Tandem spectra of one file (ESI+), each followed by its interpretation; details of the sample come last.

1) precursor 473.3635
67.0547 Th, 9 "C5H7+" / 69.0710 Th, 8 / 81.0695 Th, 7 "C6H9+" / 83.0858 Th, 6 "C6H11+" / 95.0852 Th, 11 "C7H11+" / 145.1026 Th, 5 / 229.1558 Th, 6 / 235.1692 Th, 5 "C15H23O2+" / 327.2302 Th, 5 "C22H31O2+" / 389.2675 Th, 5 "C24H37O4+ (C6H12 lost)" / 413.3408 Th, 5 "C28H45O2+ (C2H4O2 lost)" / 437.3379 Th, 19 / 455.3501 Th, 16 "C30H47O3+ (H2O lost)" / 473.3613 Th, 100 "C30H49O4+ (precursor)"
What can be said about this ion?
Ion formula C30H49O4+; adduct and structure open. Estimated probability 0.97.

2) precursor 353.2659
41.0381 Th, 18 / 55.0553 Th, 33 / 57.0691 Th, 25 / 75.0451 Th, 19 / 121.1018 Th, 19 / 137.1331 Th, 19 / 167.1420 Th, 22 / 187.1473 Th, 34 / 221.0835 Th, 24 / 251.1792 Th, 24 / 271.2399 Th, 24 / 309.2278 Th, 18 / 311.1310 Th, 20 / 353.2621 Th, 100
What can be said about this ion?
Low-mass fragments fit 41.0381 C3H5+. Formula: undetermined. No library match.

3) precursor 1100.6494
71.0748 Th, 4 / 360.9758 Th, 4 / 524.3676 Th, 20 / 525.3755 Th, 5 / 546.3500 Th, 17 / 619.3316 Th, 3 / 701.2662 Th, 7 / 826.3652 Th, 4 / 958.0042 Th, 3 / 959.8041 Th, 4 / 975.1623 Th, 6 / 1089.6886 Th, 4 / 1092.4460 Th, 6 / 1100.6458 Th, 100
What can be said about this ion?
Formula: undetermined. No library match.

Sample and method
Species: Homo sapiens
Acquired on: 6545 Q-TOF LC/MS
This injection: dose: 15 uL injection
Study: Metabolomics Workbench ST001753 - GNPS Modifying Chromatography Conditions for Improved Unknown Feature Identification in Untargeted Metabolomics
Tags: GNPS
